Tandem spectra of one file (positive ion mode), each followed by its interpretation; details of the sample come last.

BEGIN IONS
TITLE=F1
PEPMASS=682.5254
55.0552 39 C4H7+
67.0551 80 C5H7+
69.0707 100 C5H9+
71.0500 31 C4H7O+
79.0550 73 C6H7+
81.0706 87 C6H9+
83.0862 43 C6H11+
91.0549 46 C7H7+
93.0705 55 C7H9+
95.0861 58 C7H11+
97.0654 100 C6H9O+
107.0860 32 C8H11+
109.1017 35 C8H13+
115.0757 42 C6H11O2+
121.1015 28 C9H13+
273.1853 35 C18H25O2+
339.2898 98 C21H39O3+
533.4207 66 C33H57O5+
END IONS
Best ion formula, uncertain: C39H72NO8+. CE 27.5.

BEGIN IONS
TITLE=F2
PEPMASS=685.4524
55.0551 18 C4H7+
57.0708 43 C4H9+
67.0551 32 C5H7+
71.0863 32 C5H11+
81.0342 73 C5H5O+
81.0706 37 C6H9+
83.0499 35 C5H7O+
83.0863 29 C6H11+
85.1020 17 C6H13+
95.0497 21 C6H7O+
95.0862 29 C7H11+
97.0291 18 C5H5O2+
193.1225 38 C12H17O2+
211.1330 49 C12H19O3+
313.2740 100 C19H37O3+
505.3893 18 C31H53O5+
523.4000 97 C31H55O6+
667.4431 36 C37H63O10+ loss of H2O
END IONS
Best ion formula, uncertain: C37H65O11+. Confidence 0.63. CE 27.5.

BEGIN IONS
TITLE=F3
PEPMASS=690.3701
79.0550 22 C6H7+
81.0342 33 C5H5O+
81.0706 22 C6H9+
91.0549 19 C7H7+
93.0705 27 C7H9+
95.0861 21 C7H11+
107.0860 18 C8H11+
135.1170 27 C10H15+
145.1014 17 C11H13+
163.1119 36 C11H15O+
193.1225 23 C12H17O2+
211.1329 33 C12H19O3+
227.1279 37 C12H19O4+
267.1591 23 C15H23O4+
283.1541 63 C15H23O5+
285.1698 47 C15H25O5+
475.2697 27
493.2798 100 C27H41O8+
END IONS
Tentatively the lipid MGDG 24:5;O4 (C33H52O14, [M+NH4]+). Confidence 0.52. CE 27.5.

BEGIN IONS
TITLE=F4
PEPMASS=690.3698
55.0551 11 C4H7+
67.0551 15 C5H7+
79.0549 18 C6H7+
81.0342 27 C5H5O+
81.0706 19 C6H9+
83.0498 12 C5H7O+
83.0862 12 C6H11+
91.0549 17 C7H7+
93.0705 18 C7H9+
95.0497 15 C6H7O+
105.0703 12 C8H9+
163.1119 14 C11H15O+
193.1226 15 C12H17O2+
211.1329 20 C12H19O3+
283.1540 37 C15H23O5+
285.1696 18 C15H25O5+
475.2695 17
493.2797 100 C27H41O8+
END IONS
Tentatively the lipid MGDG 24:5;O4 (C33H52O14, [M+NH4]+). Confidence 0.52. CE 27.5.

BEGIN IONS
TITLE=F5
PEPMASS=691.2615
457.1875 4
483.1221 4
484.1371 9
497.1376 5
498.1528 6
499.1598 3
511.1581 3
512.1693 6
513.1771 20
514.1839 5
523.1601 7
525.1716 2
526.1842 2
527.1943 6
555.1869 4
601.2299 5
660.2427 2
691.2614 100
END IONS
Unassigned. CE 27.5.

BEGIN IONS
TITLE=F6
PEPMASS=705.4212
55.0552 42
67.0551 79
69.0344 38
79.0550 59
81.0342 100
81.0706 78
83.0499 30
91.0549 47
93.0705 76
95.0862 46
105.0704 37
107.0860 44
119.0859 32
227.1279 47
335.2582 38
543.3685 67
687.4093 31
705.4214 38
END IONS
Neutral losses: C6H10O5 to 543.3685. Low-mass fragments fit 119.0859 C9H11+, 107.0860 C8H11+, 105.0704 C8H9+, 95.0862 C7H11+, 93.0705 C7H9+, 91.0549 C7H7+. Possible markers: 91.0549 (benzyl or tropylium). CE 27.5.

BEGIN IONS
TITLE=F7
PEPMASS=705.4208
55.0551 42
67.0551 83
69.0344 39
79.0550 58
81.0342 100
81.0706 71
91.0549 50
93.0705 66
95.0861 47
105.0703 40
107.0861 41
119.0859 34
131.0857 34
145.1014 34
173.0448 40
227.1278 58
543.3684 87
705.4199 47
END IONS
Neutral losses: C6H10O5 to 543.3684. Low-mass fragments fit 173.0448 C7H9O5+, 145.1014 C11H13+, 131.0857 C10H11+, 119.0859 C9H11+, 107.0861 C8H11+, 105.0703 C8H9+, 95.0861 C7H11+, 93.0705 C7H9+, 91.0549 C7H7+. Possible markers: 91.0549 (benzyl or tropylium). CE 27.5.

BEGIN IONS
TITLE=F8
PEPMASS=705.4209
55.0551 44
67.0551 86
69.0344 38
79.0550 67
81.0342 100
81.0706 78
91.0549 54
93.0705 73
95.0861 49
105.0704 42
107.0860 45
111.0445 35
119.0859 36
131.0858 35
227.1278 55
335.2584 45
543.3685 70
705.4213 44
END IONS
Neutral losses: C6H10O5 to 543.3685. Low-mass fragments fit 131.0858 C10H11+, 119.0859 C9H11+, 111.0445 C6H7O2+, 107.0860 C8H11+, 105.0704 C8H9+, 95.0861 C7H11+, 93.0705 C7H9+, 91.0549 C7H7+. Possible markers: 91.0549 (benzyl or tropylium). CE 27.5.

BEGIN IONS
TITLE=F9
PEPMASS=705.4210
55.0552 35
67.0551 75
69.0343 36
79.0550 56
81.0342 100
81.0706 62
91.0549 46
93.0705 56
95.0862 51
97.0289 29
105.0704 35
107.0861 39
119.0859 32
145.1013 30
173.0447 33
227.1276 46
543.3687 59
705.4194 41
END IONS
Neutral losses: C6H10O5 to 543.3687. Low-mass fragments fit 173.0447 C7H9O5+, 145.1013 C11H13+, 119.0859 C9H11+, 107.0861 C8H11+, 105.0704 C8H9+, 97.0289 C5H5O2+, 95.0862 C7H11+, 93.0705 C7H9+, 91.0549 C7H7+, 81.0706 C6H9+. Possible markers: 91.0549 (benzyl or tropylium). CE 27.5.

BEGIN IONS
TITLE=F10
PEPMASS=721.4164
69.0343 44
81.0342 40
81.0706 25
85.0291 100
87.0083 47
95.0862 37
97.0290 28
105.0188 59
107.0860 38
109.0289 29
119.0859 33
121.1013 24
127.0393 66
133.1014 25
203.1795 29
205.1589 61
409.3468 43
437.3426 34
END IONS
Tentative formulas, best first: C39H61O12+, score 0.87. The first would be C39H60O12 as [M+H]+. Under C39H61O12+: main product ions: 437.3426 C30H45O2+, 409.3468 C29H45O+, 205.1589 C14H21O+, 203.1795 C15H23+, 133.1014 C10H13+, 127.0393 C6H7O3+, 121.1013 C9H13+, 119.0859 C9H11+, 109.0289 C6H5O2+, 107.0860 C8H11+, 105.0188 C3H5O4+, 97.0290 C5H5O2+, 95.0862 C7H11+, 87.0083 C3H3O3+, 85.0291 C4H5O2+, 81.0706 C6H9+, 81.0342 C5H5O+, 69.0343 C4H5O+. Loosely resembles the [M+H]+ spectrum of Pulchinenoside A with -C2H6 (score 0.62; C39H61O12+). CE 27.5.

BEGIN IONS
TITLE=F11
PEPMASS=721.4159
55.0551 38 C4H7+
67.0551 76 C5H7+
79.0550 73 C6H7+
81.0342 100 C5H5O+
81.0706 86 C6H9+
91.0548 79 C7H7+
93.0705 59 C7H9+
95.0497 37 C6H7O+
105.0704 65 C8H9+
107.0859 43 C8H11+
119.0859 49 C9H11+
131.0856 36 C10H11+
133.1013 40 C10H13+
211.1326 42 C12H19O3+
275.2005 74 C18H27O2+
349.2377 41 C21H33O4+
541.3525 54 C33H49O6+
559.3636 52 C33H51O7+
END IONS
Likely formula C39H60O12 ([M+H]+, ion C39H61O12+). Confidence 0.75. CE 27.5.

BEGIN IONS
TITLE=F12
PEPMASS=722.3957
55.0551 8 C4H7+
67.0551 11 C5H7+
79.0549 12 C6H7+
81.0342 33 C5H5O+
81.0705 10 C6H9+
83.0862 11 C6H11+
91.0548 10 C7H7+
93.0705 12 C7H9+
95.0497 11 C6H7O+
105.0703 8 C8H9+
119.0859 9 C9H11+
163.1120 9 C11H15O+
267.1591 20 C15H23O4+
283.1541 16 C15H23O5+
383.2220 13 C24H31O4+
457.2589 23
475.2694 100
493.2795 11
END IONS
Best ion formula, uncertain: C34H60NO15+. Confidence 0.63. CE 27.5.

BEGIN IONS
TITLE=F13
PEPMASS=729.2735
93.0341 10 C6H5O+
105.0704 14 C8H9+
110.0366 12 C6H6O2+•
125.0599 30 C7H9O2+
137.0598 14 C8H9O2+
143.0704 11 C7H11O3+
145.1013 15 C11H13+
153.0547 69 C8H9O3+
167.0704 42 C9H11O3+
173.0965 11 C12H13O+
187.0753 11 C12H11O2+
215.1061 10
233.1169 13 C14H17O3+
251.1065 11 C17H15O2+
265.0861 11 C17H13O3+
307.0963 34 C19H15O4+
339.1227 100 C20H19O5+
351.1225 36 C21H19O5+
END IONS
Best ion formula, uncertain: C37H45O15+. Confidence 0.83. CE 27.5.

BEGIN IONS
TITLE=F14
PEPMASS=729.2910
131.0494 14 C9H7O+
137.0599 100 C8H9O2+
151.0755 81 C9H11O2+
175.0757 11 C11H11O2+
177.0911 22 C11H13O2+
187.0753 11 C12H11O2+
211.0757 13 C14H11O2+
239.0706 25 C15H11O3+
241.0863 11 C15H13O3+
253.0863 14 C16H13O3+
265.0860 11 C17H13O3+
271.0966 45 C16H15O4+
475.1761 18 C28H27O7+
493.1862 22 C28H29O8+
505.1855 20 C29H29O8+
640.2302 28 C37H36O10+•
693.2693 30 C41H41O10+ loss of 2 H2O
711.2805 52 C41H43O11+ loss of H2O
END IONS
[M+H]+ of C41H44O12; a weak lead is COc1cc(CC2COC(=O)C2Cc2cc(OC)c(O)c(-c3cc(CC4C(=O)OCC4Cc4ccc(OC)c(OC)c4)cc(OC)c3O)c2)ccc1O or something close to it. Confidence 0.51. CE 27.5.
Possible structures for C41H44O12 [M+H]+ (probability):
COc1cc(CC2COC(=O)C2Cc2cc(OC)c(O)c(-c3cc(CC4C(=O)OCC4Cc4ccc(OC)c(OC)c4)cc(OC)c3O)c2)ccc1O 0.11
COc1cc(CC2C(=O)OCC2Cc2cc(OC)c(O)c(-c3cc(CC4C(=O)OCC4Cc4ccc(OC)c(OC)c4)cc(OC)c3O)c2)ccc1O 0.10
none of these 0.79

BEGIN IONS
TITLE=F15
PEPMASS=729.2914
107.0496 8 C7H7O+
137.0599 43 C8H9O2+
145.0650 8 C10H9O+
146.0728 11 C10H10O+•
151.0755 100 C9H11O2+
176.0836 9
177.0912 33 C11H13O2+
188.0830 9
189.0913 20 C12H13O2+
203.1067 12 C13H15O2+
242.0579 9
247.0964 11 C14H15O4+
257.0811 54 C15H13O4+
271.0968 11 C16H15O4+
475.1756 19 C28H27O7+
493.1856 13 C28H29O8+
711.2797 23 C41H43O11+ loss of H2O
729.2871 11 C41H45O12+ (precursor)
END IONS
Likely formula C41H44O12 ([M+H]+, ion C41H45O12+). Confidence 0.83. CE 27.5.
Possible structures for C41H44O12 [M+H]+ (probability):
COc1cc(CC2C(=O)OCC2Cc2cc(OC)c(O)c(-c3cc(CC4C(=O)OCC4Cc4ccc(OC)c(OC)c4)cc(OC)c3O)c2)ccc1O 0.21
COc1cc(CC2COC(=O)C2Cc2cc(OC)c(O)c(-c3cc(CC4C(=O)OCC4Cc4ccc(OC)c(OC)c4)cc(OC)c3O)c2)ccc1O 0.14
COc1ccc(CC2COC(=O)C2Cc2cc(O)c(O)c(-c3cc(CC4C(=O)OCC4Cc4ccc(OC)c(OC)c4)cc(OC)c3O)c2)cc1OC (in silico) 0.04
none of these 0.61

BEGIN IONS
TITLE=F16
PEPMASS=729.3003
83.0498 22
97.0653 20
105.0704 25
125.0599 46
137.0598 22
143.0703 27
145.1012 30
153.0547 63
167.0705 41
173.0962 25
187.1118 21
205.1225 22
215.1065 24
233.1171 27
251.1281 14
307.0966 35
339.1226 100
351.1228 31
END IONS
Low-mass fragments fit 153.0547 C8H9O3+, 145.1012 C11H13+, 143.0703 C7H11O3+, 125.0599 C7H9O2+, 105.0704 C8H9+, 97.0653 C6H9O+, 83.0498 C5H7O+. CE 27.5.

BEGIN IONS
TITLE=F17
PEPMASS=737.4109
55.0551 44 C4H7+
57.0344 38 C3H5O+
67.0551 63 C5H7+
79.0549 63 C6H7+
81.0342 100 C5H5O+
81.0706 71 C6H9+
91.0548 68 C7H7+
93.0704 53 C7H9+
95.0497 41 C6H7O+
99.0809 37 C6H11O+
105.0703 56 C8H9+
119.0859 41 C9H11+
131.0859 34 C10H11+
193.1223 35 C12H17O2+
211.1325 35 C12H19O3+
557.3465 38
575.3589 38 C33H51O8+
737.4106 37 C39H61O13+ (precursor)
END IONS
Best ion formula, uncertain: C39H61O13+. Confidence 0.89. CE 27.5.

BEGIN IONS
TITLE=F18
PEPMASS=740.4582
55.0552 22 C4H7+
67.0551 55 C5H7+
79.0550 47 C6H7+
81.0706 57 C6H9+
91.0548 28 C7H7+
93.0705 58 C7H9+
95.0861 43 C7H11+
105.0704 21 C8H9+
107.0860 31 C8H11+
119.0859 16 C9H11+
121.1015 25 C9H13+
135.1170 23 C10H15+
145.1013 21 C11H13+
163.1119 25 C11H15O+
261.2217 17 C18H29O+
283.1541 94 C15H23O5+
335.2581 100 C21H35O3+
543.3684 81 C33H51O6+
END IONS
Best ion formula, uncertain: C39H66NO12+. Confidence 0.64. CE 27.5.

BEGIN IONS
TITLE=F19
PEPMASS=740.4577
55.0552 16 C4H7+
57.0345 12 C3H5O+
67.0551 34 C5H7+
79.0550 30 C6H7+
81.0706 37 C6H9+
91.0549 19 C7H7+
93.0705 37 C7H9+
95.0861 25 C7H11+
105.0704 13 C8H9+
107.0860 21 C8H11+
121.1015 16 C9H13+
135.1170 16 C10H15+
145.1014 14 C11H13+
163.1120 19 C11H15O+
261.2220 11 C18H29O+
283.1541 100 C15H23O5+
335.2582 73 C21H35O3+
543.3688 50 C33H51O6+
END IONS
Best ion formula, uncertain: C39H66NO12+. Confidence 0.64. CE 27.5.

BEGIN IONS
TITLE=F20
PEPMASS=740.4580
55.0552 14 C4H7+
67.0551 41 C5H7+
79.0550 36 C6H7+
81.0706 43 C6H9+
91.0548 15 C7H7+
93.0705 53 C7H9+
95.0861 52 C7H11+
105.0704 13 C8H9+
107.0860 35 C8H11+
119.0859 16 C9H11+
121.1015 21 C9H13+
135.1170 52 C10H15+
145.1013 28 C11H13+
163.1119 62 C11H15O+
227.1279 68 C12H19O4+
283.1541 100 C15H23O5+
335.2582 98 C21H35O3+
543.3685 89 C33H51O6+
END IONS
Best ion formula, uncertain: C39H66NO12+. Confidence 0.64. CE 27.5.

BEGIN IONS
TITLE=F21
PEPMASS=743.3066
107.0497 6 C7H7O+
146.0726 5
151.0755 100 C9H11O2+
174.0675 5
177.0910 8 C11H13O2+
189.0912 14 C12H13O2+
201.0911 9 C13H13O2+
203.1071 7 C13H15O2+
211.0757 12 C14H11O2+
239.0706 20 C15H11O3+
271.0969 20 C16H15O4+
372.0988 5
387.1231 5 C24H19O5+
505.1862 44 C29H29O8+
654.2463 65 C38H38O10+•
655.2527 20
675.2590 6 C41H39O9+ loss of CH8O3
707.2856 20 C42H43O10+ loss of 2 H2O
END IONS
Likely formula C42H46O12 ([M+H]+, ion C42H47O12+). Likely class: Furanoid lignans. Confidence 0.75. CE 27.5.
Possible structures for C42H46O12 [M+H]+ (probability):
diarctigenin, COc1ccc(CC2COC(=O)C2Cc2cc(OC)c(O)c(-c3cc(CC4C(=O)OCC4Cc4ccc(OC)c(OC)c4)cc(OC)c3O)c2)cc1OC 0.38
none of these 0.62

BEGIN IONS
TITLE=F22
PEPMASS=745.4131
57.0345 3 C3H5O+
61.0293 7 C2H5O2+
67.0551 6 C5H7+
69.0343 4 C4H5O+
73.0291 6 C3H5O2+
79.0550 4 C6H7+
81.0342 2 C5H5O+
81.0706 6 C6H9+
85.0291 7 C4H5O2+
91.0396 3 C3H7O3+
91.0548 3 C7H7+
93.0705 5 C7H9+
95.0861 4 C7H11+
97.0290 7 C5H5O2+
107.0858 2 C8H11+
467.1895 5 C21H32NaO10+
519.2921 8
745.4131 100 C39H62NaO12+ (precursor)
END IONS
Likely formula C39H62O12 ([M+Na]+, ion C39H62NaO12+). Confidence 0.77. CE 27.5.

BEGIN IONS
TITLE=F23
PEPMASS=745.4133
61.0293 6 C2H5O2+
67.0551 7 C5H7+
69.0343 3 C4H5O+
73.0293 4 C3H5O2+
79.0550 4 C6H7+
81.0343 5 C5H5O+
81.0707 7 C6H9+
85.0292 6 C4H5O2+
91.0397 3 C3H7O3+
91.0548 3 C7H7+
93.0705 5 C7H9+
95.0861 5 C7H11+
97.0289 5 C5H5O2+
338.2769 3
467.1895 7 C21H32NaO10+
519.2929 4 C27H44NaO8+
548.4029 7
745.4134 100 C39H62NaO12+ (precursor)
END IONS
Likely formula C39H62O12 ([M+Na]+, ion C39H62NaO12+). Confidence 0.75. CE 27.5.

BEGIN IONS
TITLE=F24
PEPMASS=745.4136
61.0293 6 C2H5O2+
67.0551 8 C5H7+
69.0343 3 C4H5O+
73.0293 4 C3H5O2+
79.0550 5 C6H7+
81.0706 8 C6H9+
85.0292 5 C4H5O2+
91.0396 4 C3H7O3+
93.0705 7 C7H9+
95.0862 6 C7H11+
97.0289 5 C5H5O2+
107.0860 3 C8H11+
121.1013 3 C9H13+
249.1098 12 C12H18NaO4+
467.1893 5 C21H32NaO10+
519.2933 8 C27H44NaO8+
548.3939 3
745.4133 100 C39H62NaO12+ (precursor)
END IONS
Likely formula C39H62O12 ([M+Na]+, ion C39H62NaO12+). Confidence 0.78. CE 27.5.

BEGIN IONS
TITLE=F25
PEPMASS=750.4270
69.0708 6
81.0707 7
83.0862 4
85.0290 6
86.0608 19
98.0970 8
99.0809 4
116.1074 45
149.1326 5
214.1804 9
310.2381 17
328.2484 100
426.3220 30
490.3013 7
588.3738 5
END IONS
Neutral losses: C12H20O10 to 426.3220. Tentative formulas, best first: C36H64NO15+, score 0.52. Under C36H64NO15+: peaks explained: 588.3738 C30H54NO10+, 490.3013 C24H44NO9+, 426.3220 C24H44NO5+, 328.2484 C18H34NO4+, 310.2381 C18H32NO3+, 214.1804 C12H24NO2+, 149.1326 C11H17+, 99.0809 C6H11O+, 85.0290 C4H5O2+, 83.0862 C6H11+, 81.0707 C6H9+, 69.0708 C5H9+. CE 27.5.

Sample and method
Organism listed for the study: Forsythia viridissima
MS platform: Q Exactive
Data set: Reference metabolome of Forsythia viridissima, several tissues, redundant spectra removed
